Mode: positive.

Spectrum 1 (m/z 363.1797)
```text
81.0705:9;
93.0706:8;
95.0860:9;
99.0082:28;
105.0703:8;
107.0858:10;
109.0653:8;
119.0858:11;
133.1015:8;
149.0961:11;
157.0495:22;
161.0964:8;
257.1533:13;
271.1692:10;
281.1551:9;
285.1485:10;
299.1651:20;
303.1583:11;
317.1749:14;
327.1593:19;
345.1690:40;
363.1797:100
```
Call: C20H27O6+; most likely C20H26O6 as [M+H]+. No structure assigned. Estimated probability 0.92. Retention time: 404 s.
Peak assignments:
81.0705 = C6H9+
93.0706 = C7H9+
95.0860 = C7H11+
99.0082 = C4H3O3+
105.0703 = C8H9+
107.0858 = C8H11+
109.0653 = C7H9O+
119.0858 = C9H11+
133.1015 = C10H13+
149.0961 = C10H13O+
157.0495 = C7H9O4+
161.0964 = C11H13O+
257.1533 = C17H21O2+
271.1692 = C18H23O2+ (C2H4O4 lost)
281.1551 = C19H21O2+ (CH6O4 lost)
285.1485 = C18H21O3+ (C2H6O3 lost)
299.1651 = C19H23O3+ (CH2O2 + H2O lost)
317.1749 = C19H25O4+ (CH2O2 lost)
327.1593 = C20H23O4+ (2 H2O lost)
363.1797 = C20H27O6+ precursor

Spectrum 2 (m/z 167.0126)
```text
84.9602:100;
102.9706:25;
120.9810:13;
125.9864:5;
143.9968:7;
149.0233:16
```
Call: Likely calcium adduct ion: CaC5H7N2O2+. A better scan would help confirm this. Estimated probability 0.87. Retention time: 406 s.

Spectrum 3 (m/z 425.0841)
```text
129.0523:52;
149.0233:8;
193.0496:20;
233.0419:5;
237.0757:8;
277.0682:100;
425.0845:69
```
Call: [M+Na]+ of C20H18O9; a weak lead is O=C(O)c1ccccc1C(=O)OCCOCCOC(=O)c1ccccc1C(=O)O or something close to it. Likely class: Carboxylic acids and derivatives. Estimated probability 0.51. Retention time: 409 s.
Peak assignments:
129.0523 = C4H10NaO3+
149.0233 = C8H5O3+
193.0496 = C10H9O4+
233.0419 = C10H10NaO5+
237.0757 = C12H13O5+
277.0682 = C12H14NaO6+
425.0845 = C20H18NaO9+ precursor
Possible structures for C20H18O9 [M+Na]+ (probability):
O=C(O)c1ccccc1C(=O)OCCOCCOC(=O)c1ccccc1C(=O)O: 0.26
O=C(O)c1ccc(C(=O)OCCOC(=O)c2ccc(C(=O)OCCO)cc2)cc1: 0.06
not listed: 0.68

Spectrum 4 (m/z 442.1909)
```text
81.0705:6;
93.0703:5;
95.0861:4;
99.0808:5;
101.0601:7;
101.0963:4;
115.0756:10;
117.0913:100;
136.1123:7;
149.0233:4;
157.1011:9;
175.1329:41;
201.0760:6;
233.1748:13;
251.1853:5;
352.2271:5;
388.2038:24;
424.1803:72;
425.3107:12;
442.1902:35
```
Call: By mass alone: 157.1011 C12H13+, 136.1123 C9H14N+, 117.0913 C6H13O2+, 115.0756 C6H11O2+, 101.0601 C5H9O2+, 93.0703 C7H9+, 81.0705 C6H9+. No formula scored well. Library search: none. Retention time: 411 s.

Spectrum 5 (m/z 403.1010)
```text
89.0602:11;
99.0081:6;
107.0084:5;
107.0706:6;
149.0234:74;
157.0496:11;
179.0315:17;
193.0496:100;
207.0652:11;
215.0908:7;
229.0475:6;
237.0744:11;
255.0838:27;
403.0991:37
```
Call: Best ion formula, uncertain: C20H19O9+. This ion alone may not settle the call. Estimated probability 0.71. Retention time: 412 s.
Peak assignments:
89.0602 = C4H9O2+
99.0081 = C4H3O3+
107.0706 = C4H11O3+
149.0234 = C8H5O3+
157.0496 = C7H9O4+
193.0496 = C10H9O4+
207.0652 = C11H11O4+
403.0991 = C20H19O9+ precursor

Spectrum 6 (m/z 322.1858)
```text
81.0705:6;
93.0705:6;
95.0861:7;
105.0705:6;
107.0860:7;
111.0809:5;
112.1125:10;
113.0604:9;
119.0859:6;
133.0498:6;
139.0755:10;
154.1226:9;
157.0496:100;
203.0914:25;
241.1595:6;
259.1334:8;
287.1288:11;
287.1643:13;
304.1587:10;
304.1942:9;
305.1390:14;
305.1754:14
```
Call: C14H28NO7+; most likely C14H24O7 as [M+NH4]+. No structure assigned. Estimated probability 0.86. Retention time: 413 s.
Peak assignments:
81.0705 = C6H9+
93.0705 = C7H9+
95.0861 = C7H11+
105.0705 = C8H9+
107.0860 = C8H11+
111.0809 = C7H11O+
113.0604 = C6H9O2+
119.0859 = C9H11+
133.0498 = C5H9O4+
139.0755 = C8H11O2+
154.1226 = C9H16NO+
157.0496 = C7H9O4+
203.0914 = C9H15O5+

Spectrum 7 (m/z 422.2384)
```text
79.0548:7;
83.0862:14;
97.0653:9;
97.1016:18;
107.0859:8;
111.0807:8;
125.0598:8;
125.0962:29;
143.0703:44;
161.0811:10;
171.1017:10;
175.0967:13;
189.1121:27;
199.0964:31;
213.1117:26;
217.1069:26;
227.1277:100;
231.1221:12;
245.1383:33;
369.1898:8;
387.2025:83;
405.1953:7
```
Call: Best ion formula, uncertain: C19H36NO9+. Retention time: 415 s.
Peak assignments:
79.0548 = C6H7+
83.0862 = C6H11+
97.0653 = C6H9O+
97.1016 = C7H13+
107.0859 = C8H11+
111.0807 = C7H11O+
125.0598 = C7H9O2+
125.0962 = C8H13O+
143.0703 = C7H11O3+
161.0811 = C7H13O4+
171.1017 = C9H15O3+
175.0967 = C8H15O4+
189.1121 = C9H17O4+
199.0964 = C10H15O4+
213.1117 = C11H17O4+
217.1069 = C10H17O5+
227.1277 = C12H19O4+
245.1383 = C12H21O5+
387.2025 = C19H31O8+ (H2O + NH3 lost)

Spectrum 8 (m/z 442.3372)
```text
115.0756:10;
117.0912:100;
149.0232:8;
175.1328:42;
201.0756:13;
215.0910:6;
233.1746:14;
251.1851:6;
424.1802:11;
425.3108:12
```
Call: Likely PPG (7), CC(O)COC(C)COC(C)COC(C)COC(C)COC(C)COC(C)CO (C21H44O8, [M+NH4]+). Estimated probability 0.74. Retention time: 415 s.
Peak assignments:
115.0756 = C6H11O2+
117.0912 = C6H13O2+
175.1328 = C9H19O3+
201.0756 = C9H13O5+
215.0910 = C10H15O5+
233.1746 = C12H25O4+
251.1851 = C12H27O5+
425.3108 = C21H45O8+ (NH3 lost)
Possible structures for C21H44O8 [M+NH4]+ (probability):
PPG (7), CC(O)COC(C)COC(C)COC(C)COC(C)COC(C)COC(C)CO: 0.74
CC(O)COCC(C)OCC(C)OCC(C)OCC(C)OCC(C)OCC(C)O: 0.04
not listed: 0.22

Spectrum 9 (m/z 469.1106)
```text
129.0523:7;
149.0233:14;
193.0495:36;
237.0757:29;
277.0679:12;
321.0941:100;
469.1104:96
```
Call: Composition C22H22NaO10+; not identified further. Retention time: 416 s.

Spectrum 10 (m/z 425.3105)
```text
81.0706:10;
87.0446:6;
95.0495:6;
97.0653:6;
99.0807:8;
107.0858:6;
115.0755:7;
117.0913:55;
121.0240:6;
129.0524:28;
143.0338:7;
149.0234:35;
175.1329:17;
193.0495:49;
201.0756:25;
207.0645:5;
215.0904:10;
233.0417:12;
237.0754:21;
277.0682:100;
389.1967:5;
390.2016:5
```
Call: Composition C21H45O8+; not identified further. Retention time: 418 s.

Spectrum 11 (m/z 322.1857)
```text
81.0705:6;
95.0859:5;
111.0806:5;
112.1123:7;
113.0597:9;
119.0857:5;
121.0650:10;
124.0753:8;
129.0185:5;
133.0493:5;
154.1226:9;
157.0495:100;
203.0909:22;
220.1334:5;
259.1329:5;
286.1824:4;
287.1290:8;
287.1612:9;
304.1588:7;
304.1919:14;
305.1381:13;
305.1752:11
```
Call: C14H28NO7+; most likely C14H24O7 as [M+NH4]+. No structure assigned. Estimated probability 0.87. Retention time: 419 s.
Peak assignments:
81.0705 = C6H9+
95.0859 = C7H11+
111.0806 = C7H11O+
113.0597 = C6H9O2+
119.0857 = C9H11+
121.0650 = C8H9O+
129.0185 = C5H5O4+
133.0493 = C5H9O4+
154.1226 = C9H16NO+
157.0495 = C7H9O4+
203.0909 = C9H15O5+
220.1334 = C13H18NO2+

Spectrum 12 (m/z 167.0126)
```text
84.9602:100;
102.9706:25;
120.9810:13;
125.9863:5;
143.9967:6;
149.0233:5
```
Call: Reads as inorganic or metal-containing ion. Estimated probability 0.80. Retention time: 423 s.

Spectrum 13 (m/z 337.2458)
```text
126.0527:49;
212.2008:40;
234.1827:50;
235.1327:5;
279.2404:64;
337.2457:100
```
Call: Best ion formula, uncertain: C17H34N2NaO3+. Estimated probability 0.59. Retention time: 424 s.
Peak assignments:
126.0527 = C4H9NNaO2+
212.2008 = C13H26NO+
234.1827 = C13H25NNaO+
279.2404 = C15H32N2NaO+ (C2H2O2 lost)
337.2457 = C17H34N2NaO3+ precursor
Possible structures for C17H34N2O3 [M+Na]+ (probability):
2-[3-(decanoylamino)propyl-dimethylazaniumyl]acetate, CCCCCCCCCC(=O)NCCC[N+](C)(C)CC(=O)[O-]: 0.17
CCCCCCCCCCC(=O)NCCN(CC)CC(=O)O (in silico): 0.05
not listed: 0.78

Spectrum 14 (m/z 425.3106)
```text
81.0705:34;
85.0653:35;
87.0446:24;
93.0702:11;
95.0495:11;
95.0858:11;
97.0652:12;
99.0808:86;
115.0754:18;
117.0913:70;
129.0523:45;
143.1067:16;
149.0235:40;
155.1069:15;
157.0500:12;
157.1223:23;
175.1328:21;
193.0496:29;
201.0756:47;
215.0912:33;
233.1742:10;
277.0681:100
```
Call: C21H45O8+; most likely C21H44O8 as [M+H]+. No structure assigned. Estimated probability 0.77. Retention time: 424 s.
Peak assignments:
81.0705 = C6H9+
85.0653 = C5H9O+
87.0446 = C4H7O2+
93.0702 = C7H9+
95.0495 = C6H7O+
95.0858 = C7H11+
97.0652 = C6H9O+
99.0808 = C6H11O+
115.0754 = C6H11O2+
117.0913 = C6H13O2+
143.1067 = C8H15O2+
155.1069 = C9H15O2+
157.0500 = C7H9O4+
157.1223 = C9H17O2+
175.1328 = C9H19O3+
201.0756 = C9H13O5+
215.0912 = C10H15O5+

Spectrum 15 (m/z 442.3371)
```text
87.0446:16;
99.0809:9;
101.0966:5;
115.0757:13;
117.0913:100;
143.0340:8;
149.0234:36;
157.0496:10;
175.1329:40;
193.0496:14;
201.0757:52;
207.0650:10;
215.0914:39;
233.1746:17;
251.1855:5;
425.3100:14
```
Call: [M+NH4]+ of C21H44O8; a weak lead is PPG (7), CC(O)COC(C)COC(C)COC(C)COC(C)COC(C)COC(C)CO or something close to it. Estimated probability 0.58. Retention time: 427 s.
Peak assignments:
87.0446 = C4H7O2+
99.0809 = C6H11O+
101.0966 = C6H13O+
115.0757 = C6H11O2+
117.0913 = C6H13O2+
143.0340 = C6H7O4+
157.0496 = C7H9O4+
175.1329 = C9H19O3+
201.0757 = C9H13O5+
215.0914 = C10H15O5+
233.1746 = C12H25O4+
251.1855 = C12H27O5+
Possible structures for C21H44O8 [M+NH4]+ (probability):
PPG (7), CC(O)COC(C)COC(C)COC(C)COC(C)COC(C)COC(C)CO: 0.43
not listed: 0.57

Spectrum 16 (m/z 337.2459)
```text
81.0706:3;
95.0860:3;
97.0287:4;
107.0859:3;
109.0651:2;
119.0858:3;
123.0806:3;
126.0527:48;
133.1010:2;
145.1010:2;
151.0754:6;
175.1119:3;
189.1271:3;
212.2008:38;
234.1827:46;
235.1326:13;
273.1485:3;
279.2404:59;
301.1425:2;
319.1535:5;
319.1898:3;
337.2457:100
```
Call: Best ion formula, uncertain: C17H34N2NaO3+. Estimated probability 0.59. Retention time: 429 s.
Peak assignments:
81.0706 = C6H9+
95.0860 = C7H11+
97.0287 = C5H5O2+
107.0859 = C8H11+
109.0651 = C7H9O+
119.0858 = C9H11+
123.0806 = C8H11O+
126.0527 = C4H9NNaO2+
133.1010 = C10H13+
145.1010 = C11H13+
151.0754 = C9H11O2+
175.1119 = C12H15O+
212.2008 = C13H26NO+
234.1827 = C13H25NNaO+
279.2404 = C15H32N2NaO+ (C2H2O2 lost)
337.2457 = C17H34N2NaO3+ precursor
Possible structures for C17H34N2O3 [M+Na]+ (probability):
2-[3-(decanoylamino)propyl-dimethylazaniumyl]acetate, CCCCCCCCCC(=O)NCCC[N+](C)(C)CC(=O)[O-]: 0.17
CCCCCCCCCCC(=O)NCCN(CC)CC(=O)O (in silico): 0.05
not listed: 0.78

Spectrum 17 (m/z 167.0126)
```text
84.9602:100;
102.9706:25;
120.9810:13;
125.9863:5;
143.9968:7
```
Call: Reads as inorganic or metal-containing ion. Estimated probability 0.80. Retention time: 430 s.

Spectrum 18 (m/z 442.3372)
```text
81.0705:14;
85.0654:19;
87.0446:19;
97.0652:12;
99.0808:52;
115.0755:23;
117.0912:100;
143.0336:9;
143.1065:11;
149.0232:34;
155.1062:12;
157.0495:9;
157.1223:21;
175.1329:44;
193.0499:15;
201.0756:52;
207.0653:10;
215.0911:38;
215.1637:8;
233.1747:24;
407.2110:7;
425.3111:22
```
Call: [M+NH4]+ of C21H44O8; a weak lead is PPG (7), CC(O)COC(C)COC(C)COC(C)COC(C)COC(C)COC(C)CO or something close to it. Estimated probability 0.65. Retention time: 433 s.
Peak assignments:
81.0705 = C6H9+
85.0654 = C5H9O+
87.0446 = C4H7O2+
97.0652 = C6H9O+
99.0808 = C6H11O+
115.0755 = C6H11O2+
117.0912 = C6H13O2+
143.0336 = C6H7O4+
143.1065 = C8H15O2+
155.1062 = C9H15O2+
157.0495 = C7H9O4+
157.1223 = C9H17O2+
175.1329 = C9H19O3+
201.0756 = C9H13O5+
215.0911 = C10H15O5+
215.1637 = C12H23O3+
233.1747 = C12H25O4+
425.3111 = C21H45O8+ (NH3 lost)
Possible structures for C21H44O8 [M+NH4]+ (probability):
PPG (7), CC(O)COC(C)COC(C)COC(C)COC(C)COC(C)COC(C)CO: 0.43
not listed: 0.57

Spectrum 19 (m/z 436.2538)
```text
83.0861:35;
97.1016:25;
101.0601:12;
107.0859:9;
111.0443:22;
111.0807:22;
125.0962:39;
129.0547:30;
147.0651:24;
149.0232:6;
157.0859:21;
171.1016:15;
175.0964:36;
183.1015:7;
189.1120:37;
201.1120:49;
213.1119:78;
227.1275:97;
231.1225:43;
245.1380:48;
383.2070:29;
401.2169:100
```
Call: Tentatively (AA-BD)2 linear, O=C(O)CCCCC(=O)OCCCCOC(=O)CCCCC(=O)OCCCCO (C20H34O9, [M+NH4]+). Estimated probability 0.58. Retention time: 442 s.
Peak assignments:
83.0861 = C6H11+
97.1016 = C7H13+
101.0601 = C5H9O2+
107.0859 = C8H11+
111.0443 = C6H7O2+
111.0807 = C7H11O+
125.0962 = C8H13O+
129.0547 = C6H9O3+
147.0651 = C6H11O4+
149.0232 = C8H5O3+
157.0859 = C8H13O3+
171.1016 = C9H15O3+
175.0964 = C8H15O4+
183.1015 = C10H15O3+
189.1120 = C9H17O4+
201.1120 = C10H17O4+
213.1119 = C11H17O4+
227.1275 = C12H19O4+
231.1225 = C11H19O5+
245.1380 = C12H21O5+
383.2070 = C20H31O7+ (2 H2O + NH3 lost)
401.2169 = C20H33O8+ (H2O + NH3 lost)
Possible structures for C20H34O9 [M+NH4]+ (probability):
(AA-BD)2 linear, O=C(O)CCCCC(=O)OCCCCOC(=O)CCCCC(=O)OCCCCO: 0.58
not listed: 0.42

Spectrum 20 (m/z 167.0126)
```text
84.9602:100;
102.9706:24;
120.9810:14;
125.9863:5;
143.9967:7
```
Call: Reads as inorganic or metal-containing ion. Estimated probability 0.80. Retention time: 445 s.

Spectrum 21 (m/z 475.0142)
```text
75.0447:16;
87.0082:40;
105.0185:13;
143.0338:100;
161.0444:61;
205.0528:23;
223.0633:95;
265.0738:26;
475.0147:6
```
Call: Reads as metal adduct ion. Estimated probability 0.73. Retention time: 447 s.

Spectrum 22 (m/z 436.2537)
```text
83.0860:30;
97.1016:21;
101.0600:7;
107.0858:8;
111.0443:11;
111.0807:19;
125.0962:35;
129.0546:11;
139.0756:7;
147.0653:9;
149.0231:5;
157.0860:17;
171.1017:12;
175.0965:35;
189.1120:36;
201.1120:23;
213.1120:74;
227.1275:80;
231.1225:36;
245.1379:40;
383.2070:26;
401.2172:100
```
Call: Best ion formula, uncertain: C20H38NO9+. Retention time: 448 s.
Peak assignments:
83.0860 = C6H11+
97.1016 = C7H13+
101.0600 = C5H9O2+
107.0858 = C8H11+
111.0443 = C6H7O2+
111.0807 = C7H11O+
125.0962 = C8H13O+
129.0546 = C6H9O3+
139.0756 = C8H11O2+
147.0653 = C6H11O4+
149.0231 = C8H5O3+
157.0860 = C8H13O3+
171.1017 = C9H15O3+
175.0965 = C8H15O4+
189.1120 = C9H17O4+
201.1120 = C10H17O4+
213.1120 = C11H17O4+
227.1275 = C12H19O4+
231.1225 = C11H19O5+
245.1379 = C12H21O5+
383.2070 = C20H31O7+ (2 H2O + NH3 lost)
401.2172 = C20H33O8+ (H2O + NH3 lost)

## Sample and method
Source given for the study: environmental samples
Instrument: Q Exactive
Preparation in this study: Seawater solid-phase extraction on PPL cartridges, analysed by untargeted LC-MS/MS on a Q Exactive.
Material: coastal sea water DOM
Extract: PPL solid-phase extraction
Dataset: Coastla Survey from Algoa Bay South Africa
